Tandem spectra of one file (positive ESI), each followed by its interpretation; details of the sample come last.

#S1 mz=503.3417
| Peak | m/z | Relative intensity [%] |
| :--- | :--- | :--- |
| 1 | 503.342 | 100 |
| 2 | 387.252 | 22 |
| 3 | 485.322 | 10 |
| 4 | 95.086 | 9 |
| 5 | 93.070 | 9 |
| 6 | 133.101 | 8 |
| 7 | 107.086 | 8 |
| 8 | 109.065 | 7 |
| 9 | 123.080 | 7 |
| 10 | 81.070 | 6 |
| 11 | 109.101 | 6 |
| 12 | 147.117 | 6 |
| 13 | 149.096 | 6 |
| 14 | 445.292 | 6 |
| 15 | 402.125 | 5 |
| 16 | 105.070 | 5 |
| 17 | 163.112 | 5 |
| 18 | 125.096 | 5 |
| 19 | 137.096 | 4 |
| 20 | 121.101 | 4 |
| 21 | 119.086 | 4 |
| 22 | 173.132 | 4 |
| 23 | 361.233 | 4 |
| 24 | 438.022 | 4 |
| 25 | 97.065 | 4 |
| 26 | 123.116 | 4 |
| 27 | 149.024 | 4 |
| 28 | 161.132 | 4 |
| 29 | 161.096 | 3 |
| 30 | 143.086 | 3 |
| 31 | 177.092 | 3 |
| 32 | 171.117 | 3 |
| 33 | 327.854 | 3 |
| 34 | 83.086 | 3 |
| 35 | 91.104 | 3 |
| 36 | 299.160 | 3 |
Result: By mass alone: 173.132 C13H17+, 171.117 C13H15+, 163.112 C11H15O+, 161.132 C12H17+, 149.096 C10H13O+, 147.117 C11H15+, 143.086 C11H11+, 137.096 C9H13O+, 133.101 C10H13+, 119.086 C9H11+, 109.101 C8H13+, 109.065 C7H9O+, 107.086 C8H11+, 105.070 C8H9+, 97.065 C6H9O+, 95.086 C7H11+, 93.070 C7H9+, 83.086 C6H11+, 81.070 C6H9+. Eluted at 348 s.

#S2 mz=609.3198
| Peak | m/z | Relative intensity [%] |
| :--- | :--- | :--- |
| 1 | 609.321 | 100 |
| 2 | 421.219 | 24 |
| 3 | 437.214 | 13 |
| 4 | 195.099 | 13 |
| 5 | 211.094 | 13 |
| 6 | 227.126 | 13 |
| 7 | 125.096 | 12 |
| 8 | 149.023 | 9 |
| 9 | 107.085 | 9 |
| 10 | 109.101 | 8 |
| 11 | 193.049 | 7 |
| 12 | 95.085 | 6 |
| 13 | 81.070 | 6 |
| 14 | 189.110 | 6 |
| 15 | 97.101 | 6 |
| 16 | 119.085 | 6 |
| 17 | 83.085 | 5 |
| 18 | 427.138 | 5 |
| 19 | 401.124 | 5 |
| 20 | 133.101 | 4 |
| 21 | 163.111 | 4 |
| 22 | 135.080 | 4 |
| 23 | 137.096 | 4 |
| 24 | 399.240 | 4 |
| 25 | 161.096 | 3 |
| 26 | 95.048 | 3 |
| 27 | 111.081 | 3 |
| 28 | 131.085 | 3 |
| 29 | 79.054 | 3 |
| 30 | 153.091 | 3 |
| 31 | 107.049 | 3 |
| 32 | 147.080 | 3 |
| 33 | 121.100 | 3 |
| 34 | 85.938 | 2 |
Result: By mass alone: 137.096 C9H13O+, 133.101 C10H13+, 131.085 C10H11+, 119.085 C9H11+, 111.081 C7H11O+, 109.101 C8H13+, 107.085 C8H11+, 97.101 C7H13+, 95.085 C7H11+, 83.085 C6H11+, 81.070 C6H9+, 79.054 C6H7+. Eluted at 335 s.

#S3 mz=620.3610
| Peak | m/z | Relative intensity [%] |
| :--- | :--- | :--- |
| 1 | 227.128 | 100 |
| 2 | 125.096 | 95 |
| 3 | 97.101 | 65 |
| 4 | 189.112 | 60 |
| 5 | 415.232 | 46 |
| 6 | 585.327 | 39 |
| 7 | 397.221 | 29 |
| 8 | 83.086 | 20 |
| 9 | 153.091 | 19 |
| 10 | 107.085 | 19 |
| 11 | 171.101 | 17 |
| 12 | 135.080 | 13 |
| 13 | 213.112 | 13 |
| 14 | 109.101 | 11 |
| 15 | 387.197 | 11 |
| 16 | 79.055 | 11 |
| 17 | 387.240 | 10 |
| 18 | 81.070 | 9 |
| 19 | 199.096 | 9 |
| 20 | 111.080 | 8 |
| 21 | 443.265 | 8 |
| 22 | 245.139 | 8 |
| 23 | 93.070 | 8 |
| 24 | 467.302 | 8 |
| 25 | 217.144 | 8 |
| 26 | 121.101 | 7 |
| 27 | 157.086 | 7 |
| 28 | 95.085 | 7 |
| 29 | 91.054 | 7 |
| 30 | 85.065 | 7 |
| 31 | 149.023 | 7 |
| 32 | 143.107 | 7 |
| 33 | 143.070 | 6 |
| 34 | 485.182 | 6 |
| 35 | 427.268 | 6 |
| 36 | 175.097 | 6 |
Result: Tentative composition C30H54NO12+. This scan alone may not settle the call. Confidence 0.72. Eluted at 339 s.
Annotated peaks: 585.327 = C30H49O11+ loss of H2O + NH3 | 467.302 = C26H43O7+ loss of C4H11NO5 | 443.265 = C23H39O8+ loss of C7H15NO4 | 427.268 = C23H39O7+ loss of C7H15NO5 | 415.232 = C21H35O8+ | 397.221 = C21H33O7+ | 245.139 = C12H21O5+ | 227.128 = C12H19O4+ | 217.144 = C11H21O4+ | 213.112 = C11H17O4+ | 199.096 = C10H15O4+ | 189.112 = C9H17O4+ | 175.097 = C8H15O4+ | 171.101 = C9H15O3+ | 157.086 = C8H13O3+ | 153.091 = C9H13O2+ | 149.023 = C8H5O3+ | 143.107 = C8H15O2+ | 143.070 = C7H11O3+ | 111.080 = C7H11O+ | 109.101 = C8H13+ | 107.085 = C8H11+ | 97.101 = C7H13+ | 95.085 = C7H11+ | 93.070 = C7H9+ | 91.054 = C7H7+ | 85.065 = C5H9O+ | 83.086 = C6H11+ | 81.070 = C6H9+ | 79.055 = C6H7+

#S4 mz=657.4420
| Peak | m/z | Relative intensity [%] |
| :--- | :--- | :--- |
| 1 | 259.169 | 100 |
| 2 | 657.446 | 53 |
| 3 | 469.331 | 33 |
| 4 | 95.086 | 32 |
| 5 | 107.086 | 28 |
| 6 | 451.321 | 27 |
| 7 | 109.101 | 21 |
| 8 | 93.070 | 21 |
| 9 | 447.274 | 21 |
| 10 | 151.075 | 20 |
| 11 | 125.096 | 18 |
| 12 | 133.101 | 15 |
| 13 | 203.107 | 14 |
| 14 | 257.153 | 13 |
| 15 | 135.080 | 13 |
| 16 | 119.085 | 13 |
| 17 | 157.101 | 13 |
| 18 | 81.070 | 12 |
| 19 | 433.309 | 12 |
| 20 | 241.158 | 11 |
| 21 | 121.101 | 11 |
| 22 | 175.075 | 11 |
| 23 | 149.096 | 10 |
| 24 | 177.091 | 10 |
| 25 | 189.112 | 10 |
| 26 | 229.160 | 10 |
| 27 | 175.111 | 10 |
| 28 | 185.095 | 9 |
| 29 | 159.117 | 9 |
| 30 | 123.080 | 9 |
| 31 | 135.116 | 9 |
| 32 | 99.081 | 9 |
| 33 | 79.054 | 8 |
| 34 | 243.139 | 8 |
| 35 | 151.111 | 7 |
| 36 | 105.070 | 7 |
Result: Formula candidates: C33H61N4O9+ (95% of fragment height). By mass alone: 159.117 C12H15+, 157.101 C12H13+, 149.096 C10H13O+, 135.116 C10H15+, 133.101 C10H13+, 119.085 C9H11+, 109.101 C8H13+, 107.086 C8H11+, 105.070 C8H9+, 99.081 C6H11O+, 95.086 C7H11+, 93.070 C7H9+, 81.070 C6H9+, 79.054 C6H7+. Eluted at 345 s.

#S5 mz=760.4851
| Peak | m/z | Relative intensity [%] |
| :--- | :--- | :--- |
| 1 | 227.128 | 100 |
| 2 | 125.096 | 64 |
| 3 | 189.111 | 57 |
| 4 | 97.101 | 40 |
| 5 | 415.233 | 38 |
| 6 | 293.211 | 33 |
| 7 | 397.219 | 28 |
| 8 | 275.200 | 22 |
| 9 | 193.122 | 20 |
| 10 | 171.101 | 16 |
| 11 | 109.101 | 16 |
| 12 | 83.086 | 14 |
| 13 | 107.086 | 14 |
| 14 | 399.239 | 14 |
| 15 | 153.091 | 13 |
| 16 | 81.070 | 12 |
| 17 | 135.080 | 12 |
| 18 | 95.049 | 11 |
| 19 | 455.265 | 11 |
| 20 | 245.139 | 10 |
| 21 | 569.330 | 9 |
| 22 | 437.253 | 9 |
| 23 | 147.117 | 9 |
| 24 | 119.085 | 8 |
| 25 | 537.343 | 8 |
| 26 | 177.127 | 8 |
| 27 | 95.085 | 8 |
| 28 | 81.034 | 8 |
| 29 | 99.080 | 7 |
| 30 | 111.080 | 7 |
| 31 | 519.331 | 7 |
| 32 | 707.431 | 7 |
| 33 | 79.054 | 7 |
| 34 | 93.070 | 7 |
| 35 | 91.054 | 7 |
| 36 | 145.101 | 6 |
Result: Likely formula C39H66O13 ([M+NH4]+, ion C39H70NO13+). Confidence 0.86. Eluted at 348 s.
Annotated peaks: 569.330 = C30H49O10+ loss of C9H21NO3 | 537.343 = C30H49O8+ | 455.265 = C24H39O8+ | 437.253 = C24H37O7+ | 415.233 = C21H35O8+ | 399.239 = C21H35O7+ | 293.211 = C18H29O3+ | 275.200 = C18H27O2+ | 245.139 = C12H21O5+ | 227.128 = C12H19O4+ | 193.122 = C12H17O2+ | 189.111 = C9H17O4+ | 177.127 = C12H17O+ | 171.101 = C9H15O3+ | 153.091 = C9H13O2+ | 147.117 = C11H15+ | 145.101 = C11H13+ | 119.085 = C9H11+ | 111.080 = C7H11O+ | 109.101 = C8H13+ | 107.086 = C8H11+ | 99.080 = C6H11O+ | 97.101 = C7H13+ | 95.085 = C7H11+ | 95.049 = C6H7O+ | 93.070 = C7H9+ | 91.054 = C7H7+ | 83.086 = C6H11+ | 81.070 = C6H9+ | 81.034 = C5H5O+ | 79.054 = C6H7+

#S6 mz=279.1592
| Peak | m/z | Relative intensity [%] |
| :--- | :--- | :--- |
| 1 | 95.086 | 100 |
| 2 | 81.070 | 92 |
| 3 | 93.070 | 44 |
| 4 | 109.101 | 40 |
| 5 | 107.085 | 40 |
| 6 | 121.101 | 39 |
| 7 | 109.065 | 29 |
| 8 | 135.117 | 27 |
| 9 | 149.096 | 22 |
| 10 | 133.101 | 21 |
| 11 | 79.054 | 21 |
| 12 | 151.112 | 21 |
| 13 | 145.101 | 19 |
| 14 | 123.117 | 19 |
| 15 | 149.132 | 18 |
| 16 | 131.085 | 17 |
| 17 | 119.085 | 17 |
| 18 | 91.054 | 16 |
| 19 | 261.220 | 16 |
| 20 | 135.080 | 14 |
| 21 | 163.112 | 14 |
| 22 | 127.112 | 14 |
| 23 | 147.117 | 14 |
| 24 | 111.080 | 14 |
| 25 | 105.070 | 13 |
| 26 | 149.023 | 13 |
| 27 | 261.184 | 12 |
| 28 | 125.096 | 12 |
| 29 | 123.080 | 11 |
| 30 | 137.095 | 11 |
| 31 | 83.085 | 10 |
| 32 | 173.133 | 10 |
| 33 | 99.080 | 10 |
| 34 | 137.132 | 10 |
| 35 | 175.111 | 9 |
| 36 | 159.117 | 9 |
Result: Likely formula C16H22O4 ([M+H]+, ion C16H23O4+). This scan alone may not settle the call. Confidence 0.78. Eluted at 342 s.
Annotated peaks: 175.111 = C12H15O+ loss of C4H8O3 | 173.133 = C13H17+ loss of C3H6O4 | 163.112 = C11H15O+ loss of C5H8O3 | 159.117 = C12H15+ loss of C4H8O4 | 151.112 = C10H15O+ loss of C6H8O3 | 149.132 = C11H17+ loss of C5H6O4 | 149.096 = C10H13O+ loss of C6H10O3 | 149.023 = C8H5O3+ loss of C8H18O | 147.117 = C11H15+ loss of C5H8O4 | 145.101 = C11H13+ loss of C5H10O4 | 137.132 = C10H17+ loss of C6H6O4 | 137.095 = C9H13O+ loss of C7H10O3 | 135.117 = C10H15+ loss of C6H8O4 | 133.101 = C10H13+ loss of C6H10O4 | 131.085 = C10H11+ loss of C6H12O4 | 127.112 = C8H15O+ loss of C8H8O3 | 123.117 = C9H15+ loss of C7H8O4 | 119.085 = C9H11+ loss of C7H12O4 | 111.080 = C7H11O+ loss of C9H12O3 | 109.101 = C8H13+ loss of C8H10O4 | 109.065 = C7H9O+ loss of C9H14O3 | 107.085 = C8H11+ loss of C8H12O4 | 105.070 = C8H9+ loss of C8H14O4 | 99.080 = C6H11O+ loss of C10H12O3 | 95.086 = C7H11+ loss of C9H12O4 | 93.070 = C7H9+ loss of C9H14O4 | 91.054 = C7H7+ loss of C9H16O4 | 83.085 = C6H11+ loss of C10H12O4 | 81.070 = C6H9+ loss of C10H14O4 | 79.054 = C6H7+

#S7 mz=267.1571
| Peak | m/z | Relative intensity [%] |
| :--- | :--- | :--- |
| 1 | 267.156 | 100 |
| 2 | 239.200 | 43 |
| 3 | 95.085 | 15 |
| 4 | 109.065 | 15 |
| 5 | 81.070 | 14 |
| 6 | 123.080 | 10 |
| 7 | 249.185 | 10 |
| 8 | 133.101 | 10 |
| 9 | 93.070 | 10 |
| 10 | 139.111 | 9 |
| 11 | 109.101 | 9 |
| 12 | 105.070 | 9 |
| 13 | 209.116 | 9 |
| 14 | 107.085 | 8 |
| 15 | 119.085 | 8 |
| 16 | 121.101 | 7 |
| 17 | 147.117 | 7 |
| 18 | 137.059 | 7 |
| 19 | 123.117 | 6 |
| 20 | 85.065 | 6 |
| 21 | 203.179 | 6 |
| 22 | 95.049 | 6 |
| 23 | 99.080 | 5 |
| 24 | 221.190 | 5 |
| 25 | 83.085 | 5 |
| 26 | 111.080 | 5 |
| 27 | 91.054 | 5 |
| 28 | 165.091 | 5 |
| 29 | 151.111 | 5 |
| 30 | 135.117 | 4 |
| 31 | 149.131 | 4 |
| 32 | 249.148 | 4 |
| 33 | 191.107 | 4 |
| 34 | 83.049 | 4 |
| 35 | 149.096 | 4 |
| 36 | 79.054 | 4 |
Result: The ion is C13H24NaO4+. Likely class: Fatty Acyls. Another ion of the same compound would help confirm this. Confidence 0.98. Eluted at 339 s.
Annotated peaks: 267.156 = C13H24NaO4+ (precursor) | 165.091 = C10H13O2+ loss of C3H11NaO2 | 151.111 = C10H15O+ loss of C3H9NaO3 | 149.096 = C10H13O+ loss of C3H11NaO3 | 147.117 = C11H15+ loss of C2H9NaO4 | 139.111 = C9H15O+ loss of C4H9NaO3 | 137.059 = C8H9O2+ loss of C5H15NaO2 | 135.117 = C10H15+ loss of C3H9NaO4 | 133.101 = C10H13+ loss of C3H11NaO4 | 123.117 = C9H15+ loss of C4H9NaO4 | 119.085 = C9H11+ loss of C4H13NaO4 | 111.080 = C7H11O+ loss of C6H13NaO3 | 109.101 = C8H13+ loss of C5H11NaO4 | 109.065 = C7H9O+ loss of C6H15NaO3 | 107.085 = C8H11+ loss of C5H13NaO4 | 105.070 = C8H9+ loss of C5H15NaO4 | 99.080 = C6H11O+ loss of C7H13NaO3 | 95.085 = C7H11+ loss of C6H13NaO4 | 95.049 = C6H7O+ loss of C7H17NaO3 | 93.070 = C7H9+ loss of C6H15NaO4 | 91.054 = C7H7+ loss of C6H17NaO4 | 85.065 = C5H9O+ loss of C8H15NaO3 | 83.085 = C6H11+ loss of C7H13NaO4 | 83.049 = C5H7O+ loss of C8H17NaO3 | 81.070 = C6H9+ loss of C7H15NaO4 | 79.054 = C6H7+ loss of C7H17NaO4

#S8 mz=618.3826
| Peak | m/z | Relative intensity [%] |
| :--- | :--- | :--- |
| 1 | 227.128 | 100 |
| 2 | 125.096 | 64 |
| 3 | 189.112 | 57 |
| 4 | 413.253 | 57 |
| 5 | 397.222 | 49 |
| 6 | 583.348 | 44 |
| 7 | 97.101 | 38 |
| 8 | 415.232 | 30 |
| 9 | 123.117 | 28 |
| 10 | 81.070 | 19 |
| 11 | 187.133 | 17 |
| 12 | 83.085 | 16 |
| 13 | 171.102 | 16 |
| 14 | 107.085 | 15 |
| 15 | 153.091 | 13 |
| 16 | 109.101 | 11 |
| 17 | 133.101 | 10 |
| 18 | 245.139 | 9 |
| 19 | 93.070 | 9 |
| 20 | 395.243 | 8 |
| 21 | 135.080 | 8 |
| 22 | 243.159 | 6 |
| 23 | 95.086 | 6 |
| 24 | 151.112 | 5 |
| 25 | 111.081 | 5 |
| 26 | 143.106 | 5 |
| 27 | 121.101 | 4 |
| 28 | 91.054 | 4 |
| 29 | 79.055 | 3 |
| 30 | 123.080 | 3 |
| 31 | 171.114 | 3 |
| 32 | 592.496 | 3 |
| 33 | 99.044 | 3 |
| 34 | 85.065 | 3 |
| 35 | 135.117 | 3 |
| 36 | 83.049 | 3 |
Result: Tentative composition C31H56NO11+. Eluted at 336 s.
Annotated peaks: 583.348 = C31H51O10+ loss of H2O + NH3 | 415.232 = C21H35O8+ | 413.253 = C22H37O7+ | 397.222 = C21H33O7+ | 395.243 = C22H35O6+ | 245.139 = C12H21O5+ | 243.159 = C13H23O4+ | 227.128 = C12H19O4+ | 189.112 = C9H17O4+ | 187.133 = C10H19O3+ | 171.102 = C9H15O3+ | 153.091 = C9H13O2+ | 151.112 = C10H15O+ | 143.106 = C8H15O2+ | 133.101 = C10H13+ | 123.117 = C9H15+ | 111.081 = C7H11O+ | 109.101 = C8H13+ | 107.085 = C8H11+ | 97.101 = C7H13+ | 95.086 = C7H11+ | 93.070 = C7H9+ | 83.085 = C6H11+ | 81.070 = C6H9+

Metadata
Species named by the depositors: Homo sapiens
Acquired on: Q Exactive
Study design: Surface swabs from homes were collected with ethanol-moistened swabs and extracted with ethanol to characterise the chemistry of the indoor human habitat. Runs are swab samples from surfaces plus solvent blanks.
Setting: house
Material: surface swab
Extract: ethanol
Dataset: Homechem LCMS data
